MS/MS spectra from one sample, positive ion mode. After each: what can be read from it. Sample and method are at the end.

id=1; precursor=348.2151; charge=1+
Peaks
{348.215, 986} [precursor]
{331.130, 52}
{330.139, 97}
{313.126, 57}
{313.090, 46}
{295.116, 52}
{267.085, 54}
{150.127, 1000} [C10H16N+]
{119.085, 267} [C9H11+]
{91.054, 185} [C7H7+]
-> Tentative composition C20H30NO4+. Observed at 197 s.

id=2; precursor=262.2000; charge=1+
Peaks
{262.200, 1000} [precursor]
{245.101, 24}
{244.189, 239} [C13H26NO3+ loss of H2O]
{244.133, 25}
{227.091, 32}
{185.080, 35}
{167.069, 31}
{106.086, 42} [C4H12NO2+]
{102.091, 23} [C5H12NO+]
{88.075, 66} [C4H10NO+]
-> Tentative composition C13H28NO4+. Observed at 198 s.

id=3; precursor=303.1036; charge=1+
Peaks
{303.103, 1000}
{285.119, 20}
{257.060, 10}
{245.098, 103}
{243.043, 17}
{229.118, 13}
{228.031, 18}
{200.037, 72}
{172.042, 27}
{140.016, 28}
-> The ion is C11H20NaO8+. Another ion of the same compound would help confirm this. Observed at 197 s.

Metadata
Listed for the study as a whole: environmental samples, Synechococcus
Acquired on: Q Exactive Plus
Preparation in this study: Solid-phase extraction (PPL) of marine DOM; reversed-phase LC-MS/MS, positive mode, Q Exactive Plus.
Run details: method: positive mode MS2, Q Exactive Plus; material: marine dissolved organic matter mixed with algal extract
Dataset: DOM Inter-Laboratory-LCMS-2021-Lab030
Tags: DOM, Interlab study
Repository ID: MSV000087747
